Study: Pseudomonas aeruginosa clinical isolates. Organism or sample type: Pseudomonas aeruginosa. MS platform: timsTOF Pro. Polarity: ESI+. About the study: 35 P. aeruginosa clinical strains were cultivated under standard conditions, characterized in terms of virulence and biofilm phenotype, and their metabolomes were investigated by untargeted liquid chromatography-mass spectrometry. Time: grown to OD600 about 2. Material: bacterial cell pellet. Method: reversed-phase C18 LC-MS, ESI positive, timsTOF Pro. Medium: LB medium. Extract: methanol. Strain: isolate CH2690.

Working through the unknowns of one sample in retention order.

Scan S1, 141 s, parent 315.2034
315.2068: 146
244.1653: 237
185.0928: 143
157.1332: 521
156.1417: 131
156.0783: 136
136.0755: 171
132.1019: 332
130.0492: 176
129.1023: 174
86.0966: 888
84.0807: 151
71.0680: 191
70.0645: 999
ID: Ion C14H27N4O4+, likely [M+H]+ of C14H26N4O4; structure open. A better scan would help confirm this.
Fragment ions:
70.0645 = C4H8N+
84.0807 = C5H10N+
86.0966 = C5H12N+
129.1023 = C6H13N2O+
130.0492 = C5H8NO3+
132.1019 = C6H14NO2+
136.0755 = C8H10NO+
157.1332 = C8H17N2O+
185.0928 = C8H13N2O3+
244.1653 = C11H22N3O3+ (loss of C3H5NO)

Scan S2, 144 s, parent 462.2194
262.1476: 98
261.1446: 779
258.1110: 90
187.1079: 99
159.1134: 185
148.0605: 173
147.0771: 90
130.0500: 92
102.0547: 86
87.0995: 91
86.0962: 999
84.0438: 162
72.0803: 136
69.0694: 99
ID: Ion C18H32N5O9+, likely [M+H]+ of C18H31N5O9; structure open. A better scan would help confirm this.
Fragment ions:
69.0694 = C5H9+
72.0803 = C4H10N+
84.0438 = C4H6NO+
86.0962 = C5H12N+
102.0547 = C4H8NO2+
130.0500 = C5H8NO3+
147.0771 = C5H11N2O3+
148.0605 = C5H10NO4+
159.1134 = C7H15N2O2+
187.1079 = C8H15N2O3+
261.1446 = C11H21N2O5+
Chance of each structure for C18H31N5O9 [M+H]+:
CC(C)C(NC(=O)C(N)CO)C(=O)NC(CCC(=O)O)C(=O)NC(CCC(N)=O)C(=O)O (in silico): 10%
something else: 90%

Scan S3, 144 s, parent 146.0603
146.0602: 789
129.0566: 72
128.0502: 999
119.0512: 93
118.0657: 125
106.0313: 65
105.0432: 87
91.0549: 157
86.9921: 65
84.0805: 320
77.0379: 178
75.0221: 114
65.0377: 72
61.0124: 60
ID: The ion is C9H8NO+. A better scan would help confirm this.
Fragment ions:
65.0377 = C5H5+ (loss of C4H3NO)
77.0379 = C6H5+ (loss of C3H3NO)
91.0549 = C7H7+ (loss of C2HNO)
118.0657 = C8H8N+ (loss of CO)
128.0502 = C9H6N+ (loss of H2O)
146.0602 = C9H8NO+ precursor

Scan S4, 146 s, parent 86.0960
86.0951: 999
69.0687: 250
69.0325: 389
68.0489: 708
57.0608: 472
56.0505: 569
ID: The ion is C5H12N+. A better scan would help confirm this.

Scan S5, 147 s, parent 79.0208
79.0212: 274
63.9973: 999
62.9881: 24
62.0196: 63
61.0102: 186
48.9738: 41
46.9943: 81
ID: [M+H]+ of C2H6OS, probably Dimethyl sulfoxide, C[S+](C)[O-].
Fragment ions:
46.9943 = CH3S+ (loss of CH4O)
48.9738 = HOS+ (loss of C2H6)
61.0102 = C2H5S+ (loss of H2O)
79.0212 = C2H7OS+ precursor
Chance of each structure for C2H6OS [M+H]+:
Dimethyl sulfoxide, C[S+](C)[O-]: 78%
something else: 22%

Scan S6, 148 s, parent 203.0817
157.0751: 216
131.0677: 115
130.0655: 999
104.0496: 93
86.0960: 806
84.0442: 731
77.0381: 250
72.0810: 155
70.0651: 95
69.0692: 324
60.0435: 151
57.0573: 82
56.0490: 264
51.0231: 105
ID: Ion C11H11N2O2+, likely [M+H]+ of C11H10N2O2; structure open.
Fragment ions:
51.0231 = C4H3+
56.0490 = C3H6N+
60.0435 = C2H6NO+
77.0381 = C6H5+
84.0442 = C4H6NO+
104.0496 = C7H6N+ (loss of C4H5NO2)
130.0655 = C9H8N+ (loss of C2H3NO2)
Chance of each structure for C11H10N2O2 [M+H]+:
Vasicinone, O=c1c2ccccc2nc2n1CCC2O: 15%
something else: 85%

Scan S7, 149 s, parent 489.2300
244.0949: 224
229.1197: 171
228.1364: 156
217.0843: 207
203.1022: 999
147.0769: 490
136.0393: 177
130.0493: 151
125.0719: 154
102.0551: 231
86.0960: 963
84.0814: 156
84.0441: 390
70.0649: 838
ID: Ion formula probably C19H33N6O9+.
Fragment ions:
70.0649 = C4H8N+
84.0441 = C4H6NO+
84.0814 = C5H10N+
86.0960 = C5H12N+
102.0551 = C4H8NO2+
125.0719 = C6H9N2O+
130.0493 = C5H8NO3+
136.0393 = C7H6NO2+
147.0769 = C5H11N2O3+
203.1022 = C8H15N2O4+
217.0843 = C9H9N6O+
229.1197 = C11H13N6+

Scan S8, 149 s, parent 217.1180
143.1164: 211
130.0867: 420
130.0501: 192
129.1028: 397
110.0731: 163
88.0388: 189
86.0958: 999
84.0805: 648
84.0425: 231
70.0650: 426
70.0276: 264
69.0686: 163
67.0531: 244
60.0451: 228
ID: Ion C9H17N2O4+, likely [M+H]+ of C9H16N2O4; structure open.
Fragment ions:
60.0451 = C2H6NO+
70.0650 = C4H8N+
84.0805 = C5H10N+
86.0958 = C5H12N+
88.0388 = C3H6NO2+
129.1028 = C6H13N2O+ (loss of C3H4O3)
130.0501 = C5H8NO3+ (loss of C4H9NO)
130.0867 = C6H12NO2+ (loss of C3H5NO2)
Chance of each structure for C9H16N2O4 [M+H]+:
2,5-Bis(acetylamino)pentanoic acid, CC(=O)NCCCC(NC(C)=O)C(=O)O: 10%
2-[(3-amino-3-oxopropanoyl)amino]-3-methylpentanoic acid, CCC(C)C(NC(=O)CC(N)=O)C(=O)O: 3%
something else: 87%

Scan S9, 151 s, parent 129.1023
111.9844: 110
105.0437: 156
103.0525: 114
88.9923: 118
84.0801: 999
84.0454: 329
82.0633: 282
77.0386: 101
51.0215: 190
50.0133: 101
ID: Ion C6H13N2O+, likely [M+H]+ of C6H12N2O; structure open. A better scan would help confirm this.
Fragment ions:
84.0454 = C4H6NO+ (loss of C2H7N)
84.0801 = C5H10N+ (loss of CH3NO)
Chance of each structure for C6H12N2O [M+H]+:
NC1CCCCNC1=O: 16%
4-(dimethylamino)but-2-enamide, CN(C)CC=CC(N)=O: 5%
something else: 79%

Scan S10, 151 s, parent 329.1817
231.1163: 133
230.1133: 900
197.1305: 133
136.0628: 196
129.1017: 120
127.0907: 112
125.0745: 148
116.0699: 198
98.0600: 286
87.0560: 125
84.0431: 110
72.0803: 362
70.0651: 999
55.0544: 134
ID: Ion formula probably C14H25N4O5+.
Fragment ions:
55.0544 = C4H7+
70.0651 = C4H8N+
72.0803 = C4H10N+
87.0560 = C3H7N2O+
98.0600 = C5H8NO+
116.0699 = C5H10NO2+
129.1017 = C6H13N2O+
136.0628 = C7H8N2O+•
230.1133 = C9H16N3O4+ (loss of C5H9NO)
Chance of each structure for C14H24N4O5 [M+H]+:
Val-Asn-Pro, CC(C)C(N)C(=O)NC(CC(N)=O)C(=O)N1CCCC1C(=O)O: 14%
CC(C)C(N)C(=O)N1CCCC1C(=O)NCC(=O)NCC(=O)O: 13%
Val-Pro-Asn, CC(C)C(N)C(=O)N1CCCC1C(=O)NC(CC(N)=O)C(=O)O: 10%
something else: 63%

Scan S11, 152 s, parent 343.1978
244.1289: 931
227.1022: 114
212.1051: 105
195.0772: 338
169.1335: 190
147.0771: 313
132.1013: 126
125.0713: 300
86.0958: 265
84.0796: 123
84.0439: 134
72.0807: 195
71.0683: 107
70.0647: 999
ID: Tentatively Val-Pro-Gln, CC(C)C(N)C(=O)N1CCCC1C(=O)NC(CCC(N)=O)C(=O)O or a related isomer (C15H26N4O5, [M+H]+).
Fragment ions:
70.0647 = C4H8N+
72.0807 = C4H10N+
84.0439 = C4H6NO+
86.0958 = C5H12N+
125.0713 = C6H9N2O+
132.1013 = C6H14NO2+
147.0771 = C5H11N2O3+
169.1335 = C9H17N2O+
195.0772 = C9H11N2O3+
227.1022 = C10H15N2O4+
244.1289 = C10H18N3O4+ (loss of C5H9NO)
Chance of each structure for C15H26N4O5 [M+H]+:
Val-Pro-Gln, CC(C)C(N)C(=O)N1CCCC1C(=O)NC(CCC(N)=O)C(=O)O: 52%
something else: 48%

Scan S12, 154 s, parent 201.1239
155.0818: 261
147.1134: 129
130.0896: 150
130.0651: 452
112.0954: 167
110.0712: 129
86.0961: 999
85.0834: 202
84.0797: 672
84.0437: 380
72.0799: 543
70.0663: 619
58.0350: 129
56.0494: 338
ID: Ion C9H17N2O3+, likely [M+H]+ of C9H16N2O3; structure open. Class: Carboxylic acids and derivatives.
Fragment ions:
56.0494 = C3H6N+
72.0799 = C4H10N+
84.0437 = C4H6NO+
86.0961 = C5H12N+
130.0651 = C9H8N+ (loss of H9NO3)
147.1134 = C6H15N2O2+ (loss of C3H2O)
155.0818 = C7H11N2O2+ (loss of C2H6O)

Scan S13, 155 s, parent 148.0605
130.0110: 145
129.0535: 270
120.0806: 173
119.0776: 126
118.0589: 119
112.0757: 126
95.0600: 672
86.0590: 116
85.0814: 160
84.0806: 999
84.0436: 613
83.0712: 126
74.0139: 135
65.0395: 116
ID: Ion formula probably C5H10NO4+. Some main peaks are unassigned, so the spectrum may be mixed.

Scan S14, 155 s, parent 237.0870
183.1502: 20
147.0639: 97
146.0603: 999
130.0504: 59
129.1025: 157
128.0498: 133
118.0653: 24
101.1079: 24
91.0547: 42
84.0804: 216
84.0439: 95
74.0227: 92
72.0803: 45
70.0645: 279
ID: Ion C11H13N2O4+, likely [M+H]+ of C11H12N2O4; structure open. A better scan would help confirm this.
Fragment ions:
70.0645 = C4H8N+
84.0439 = C4H6NO+
84.0804 = C5H10N+
91.0547 = C7H7+
128.0498 = C9H6N+
130.0504 = C5H8NO3+
146.0603 = C9H8NO+ (loss of C2H5NO3)
Chance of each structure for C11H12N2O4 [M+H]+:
3-(3-hydroxy-2-oxo-2,3-dihydro-1H-indol-3-yl)-alanine, NC(CC1(O)C(=O)Nc2ccccc21)C(=O)O: 32%
O=C(O)C1CC2c3ccccc3N(O)C2(O)N1: 8%
O=C(O)C1CC2(O)c3cccc(O)c3NC2N1: 5%
2-amino-3-[(3S)-3-hydroperoxyindol-3-yl]propanoic acid, NC(CC1(OO)C=Nc2ccccc21)C(=O)O: 4%
2-amino-3-(1-hydroxy-2-oxo-3H-indol-3-yl)propanoic acid, NC(CC1C(=O)N(O)c2ccccc21)C(=O)O: 4%
something else: 47%

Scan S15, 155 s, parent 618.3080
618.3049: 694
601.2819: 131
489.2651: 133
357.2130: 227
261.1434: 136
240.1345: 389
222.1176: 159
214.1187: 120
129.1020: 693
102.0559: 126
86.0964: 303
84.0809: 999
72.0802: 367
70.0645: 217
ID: Losses from the precursor: NH3 to 601.2819, C5H7NO3 to 489.2651. Small ions: 86.0964 C5H12N+, 84.0809 C5H10N+, 72.0802 C4H10N+, 70.0645 C4H8N+. Possible markers: 86.0964 (leucine or isoleucine immonium), 84.0809 (lysine or pipecolate immonium), 70.0645 (proline immonium).

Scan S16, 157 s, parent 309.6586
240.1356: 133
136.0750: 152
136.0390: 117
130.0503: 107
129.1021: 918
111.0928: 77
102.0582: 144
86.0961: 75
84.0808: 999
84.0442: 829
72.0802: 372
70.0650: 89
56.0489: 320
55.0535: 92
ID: Small ions: 86.0961 C5H12N+, 84.0808 C5H10N+, 84.0442 C4H6NO+, 72.0802 C4H10N+, 70.0650 C4H8N+, 56.0489 C3H6N+. Possible markers: 84.0808 (lysine or pipecolate immonium), 84.0442 (glutamate or glutamine fragment).

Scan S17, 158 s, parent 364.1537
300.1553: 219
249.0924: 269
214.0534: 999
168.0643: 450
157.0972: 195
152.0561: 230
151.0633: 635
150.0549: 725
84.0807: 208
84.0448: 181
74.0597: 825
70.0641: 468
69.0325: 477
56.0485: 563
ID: Ion C14H26N3O6S+, likely [M+H]+ of C14H25N3O6S; structure open.
Fragment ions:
56.0485 = C3H6N+
74.0597 = C3H8NO+
84.0448 = C4H6NO+
84.0807 = C5H10N+
150.0549 = C8H8NO2+
151.0633 = C8H9NO2+•
152.0561 = C4H10NO5+
157.0972 = C7H13N2O2+
214.0534 = C9H12NO3S+
249.0924 = C12H15N3OS+•
300.1553 = C13H22N3O5+ (loss of CH4OS)
Chance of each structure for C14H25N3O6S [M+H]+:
CC(O)C(N)C(=O)NC(CCS(C)=O)C(=O)N1CCCC1C(=O)O (in silico): 18%
something else: 82%

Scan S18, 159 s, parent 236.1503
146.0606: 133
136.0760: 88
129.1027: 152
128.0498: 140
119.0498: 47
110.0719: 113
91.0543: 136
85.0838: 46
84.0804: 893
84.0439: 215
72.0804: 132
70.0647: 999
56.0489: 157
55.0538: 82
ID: Ion formula probably C11H18N5O+. Another ion of the same compound would help confirm this.
Fragment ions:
55.0538 = C4H7+
56.0489 = C3H6N+
70.0647 = C4H8N+
72.0804 = C4H10N+
84.0439 = C4H6NO+
84.0804 = C5H10N+
91.0543 = C7H7+
110.0719 = C5H8N3+
119.0498 = C8H7O+
128.0498 = C9H6N+
129.1027 = C6H13N2O+
136.0760 = C8H10NO+
146.0606 = C9H8NO+ (loss of C2H10N4)

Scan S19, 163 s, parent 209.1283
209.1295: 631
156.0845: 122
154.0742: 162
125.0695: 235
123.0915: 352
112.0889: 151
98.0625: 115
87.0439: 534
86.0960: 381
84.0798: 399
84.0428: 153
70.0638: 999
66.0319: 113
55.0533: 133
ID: Ion formula probably C11H17N2O2+. A better scan would help confirm this.

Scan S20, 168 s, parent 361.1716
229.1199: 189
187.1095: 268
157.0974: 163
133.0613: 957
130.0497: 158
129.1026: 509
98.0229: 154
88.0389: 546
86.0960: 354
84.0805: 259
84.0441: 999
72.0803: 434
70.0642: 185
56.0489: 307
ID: Tentatively Asp-Gln-Val, CC(C)C(NC(=O)C(CCC(N)=O)NC(=O)C(N)CC(=O)O)C(=O)O or a related isomer (C14H24N4O7, [M+H]+).
Fragment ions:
56.0489 = C3H6N+
72.0803 = C4H10N+
84.0441 = C4H6NO+
84.0805 = C5H10N+
86.0960 = C5H12N+
88.0389 = C3H6NO2+
98.0229 = C4H4NO2+
129.1026 = C6H13N2O+
130.0497 = C5H8NO3+
133.0613 = C4H9N2O3+
157.0974 = C7H13N2O2+
Chance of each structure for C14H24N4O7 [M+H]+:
Asp-Gln-Val, CC(C)C(NC(=O)C(CCC(N)=O)NC(=O)C(N)CC(=O)O)C(=O)O: 33%
something else: 67%

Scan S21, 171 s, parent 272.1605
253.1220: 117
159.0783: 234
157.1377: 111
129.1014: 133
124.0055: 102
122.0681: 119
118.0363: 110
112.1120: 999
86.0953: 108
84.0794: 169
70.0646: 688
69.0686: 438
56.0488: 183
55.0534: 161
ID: Ion formula probably C12H22N3O4+. A better scan would help confirm this.
Fragment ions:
55.0534 = C4H7+
56.0488 = C3H6N+
70.0646 = C4H8N+
112.1120 = C7H14N+
129.1014 = C6H13N2O+
159.0783 = C9H9N3+•
Chance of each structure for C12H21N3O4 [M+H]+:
Val-Pro-Gly, CC(C)C(N)C(=O)N1CCCC1C(=O)NCC(=O)O: 11%
Pro-Val-Gly, CC(C)C(NC(=O)C1CCCN1)C(=O)NCC(=O)O: 3%
something else: 86%

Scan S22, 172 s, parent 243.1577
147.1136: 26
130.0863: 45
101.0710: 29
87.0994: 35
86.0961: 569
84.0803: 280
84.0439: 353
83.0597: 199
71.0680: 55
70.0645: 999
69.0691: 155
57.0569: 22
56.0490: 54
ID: Small ions: 86.0961 C5H12N+, 84.0803 C5H10N+, 70.0645 C4H8N+, 56.0490 C3H6N+. Possible markers: 86.0961 (leucine or isoleucine immonium), 84.0803 (lysine or pipecolate immonium), 70.0645 (proline immonium).

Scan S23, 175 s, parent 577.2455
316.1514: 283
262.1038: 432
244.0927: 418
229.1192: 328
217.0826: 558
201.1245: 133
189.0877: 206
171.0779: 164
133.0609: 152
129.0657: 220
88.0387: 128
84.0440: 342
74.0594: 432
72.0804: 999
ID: Ion C22H37N6O12+, likely [M+H]+ of C22H36N6O12; structure open.
Fragment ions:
72.0804 = C4H10N+
74.0594 = C3H8NO+
84.0440 = C4H6NO+
88.0387 = C3H6NO2+
129.0657 = C5H9N2O2+
133.0609 = C4H9N2O3+
201.1245 = C9H17N2O3+
244.0927 = C9H14N3O5+
262.1038 = C9H16N3O6+
316.1514 = C13H22N3O6+
Chance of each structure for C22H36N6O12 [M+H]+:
CC(C)C(NC(=O)C(CC(=O)O)NC(=O)C(N)C(C)O)C(=O)NC(CCC(=O)O)C(=O)NC(CC(N)=O)C(=O)O (in silico): 10%
something else: 90%

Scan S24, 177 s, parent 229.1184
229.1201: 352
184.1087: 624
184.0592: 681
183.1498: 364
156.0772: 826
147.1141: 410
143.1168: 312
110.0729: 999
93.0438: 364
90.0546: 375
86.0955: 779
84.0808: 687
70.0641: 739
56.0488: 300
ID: The ion is C10H17N2O4+. A better scan would help confirm this.

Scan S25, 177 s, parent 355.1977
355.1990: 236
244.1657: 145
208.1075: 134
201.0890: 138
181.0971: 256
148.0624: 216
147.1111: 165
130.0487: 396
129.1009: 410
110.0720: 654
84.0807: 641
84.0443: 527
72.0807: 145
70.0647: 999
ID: Tentatively PyroGlu-Pro-Lys, NCCCCC(NC(=O)C1CCCN1C(=O)C1CCC(=O)N1)C(=O)O or a related isomer (C16H26N4O5, [M+H]+).
Fragment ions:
70.0647 = C4H8N+
72.0807 = C4H10N+
84.0443 = C4H6NO+
84.0807 = C5H10N+
110.0720 = C5H8N3+
148.0624 = C8H8N2O+•
181.0971 = C9H13N2O2+
208.1075 = C10H14N3O2+
244.1657 = C11H22N3O3+
355.1990 = C16H27N4O5+ precursor
Chance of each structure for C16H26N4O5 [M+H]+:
PyroGlu-Pro-Lys, NCCCCC(NC(=O)C1CCCN1C(=O)C1CCC(=O)N1)C(=O)O: 21%
something else: 79%

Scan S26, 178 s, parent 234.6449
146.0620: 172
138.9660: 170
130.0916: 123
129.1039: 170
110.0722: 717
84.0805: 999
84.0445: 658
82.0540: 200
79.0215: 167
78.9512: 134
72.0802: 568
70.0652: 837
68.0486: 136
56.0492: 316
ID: No confident match or formula.

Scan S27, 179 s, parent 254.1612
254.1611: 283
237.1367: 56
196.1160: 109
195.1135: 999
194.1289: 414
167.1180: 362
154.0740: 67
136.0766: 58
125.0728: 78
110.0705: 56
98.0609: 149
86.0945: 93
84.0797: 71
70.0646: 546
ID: Tentatively Verpacamide A, NC(N)=NCCCC1NC(=O)C2CCCN2C1=O or a related isomer (C11H19N5O2, [M+H]+).
Fragment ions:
70.0646 = C4H8N+
98.0609 = C5H8NO+
110.0705 = C5H8N3+
136.0766 = C8H10NO+
167.1180 = C9H15N2O+ (loss of C2H5N3O)
194.1289 = C10H16N3O+ (loss of CH4N2O)
195.1135 = C10H15N2O2+ (loss of CH5N3)
254.1611 = C11H20N5O2+ precursor
Chance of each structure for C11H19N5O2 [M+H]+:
Verpacamide A, NC(N)=NCCCC1NC(=O)C2CCCN2C1=O: 51%
something else: 49%

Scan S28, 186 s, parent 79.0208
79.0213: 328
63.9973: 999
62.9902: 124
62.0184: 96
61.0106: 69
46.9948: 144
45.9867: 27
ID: [M+H]+ of C2H6OS, probably Dimethyl sulfoxide, C[S+](C)[O-].
Fragment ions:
46.9948 = CH3S+ (loss of CH4O)
61.0106 = C2H5S+ (loss of H2O)
62.9902 = CH3OS+ (loss of CH4)
79.0213 = C2H7OS+ precursor
Chance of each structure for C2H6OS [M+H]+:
Dimethyl sulfoxide, C[S+](C)[O-]: 78%
something else: 22%

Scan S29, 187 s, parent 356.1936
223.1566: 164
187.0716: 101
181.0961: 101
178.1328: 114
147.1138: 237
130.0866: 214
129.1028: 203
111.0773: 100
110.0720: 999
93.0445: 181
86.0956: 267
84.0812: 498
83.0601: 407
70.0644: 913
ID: Tentatively CC(C)CC(NC(=O)C(N)CO)C(=O)NC(Cc1cnc[nH]1)C(=O)O or a related isomer (C15H25N5O5, [M+H]+).
Fragment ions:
70.0644 = C4H8N+
83.0601 = C4H7N2+
84.0812 = C5H10N+
86.0956 = C5H12N+
93.0445 = C5H5N2+
110.0720 = C5H8N3+
129.1028 = C6H13N2O+
130.0866 = C6H12NO2+
147.1138 = C6H15N2O2+
181.0961 = C7H11N5O+•
187.0716 = C7H11N2O4+
223.1566 = C13H21NO2+•
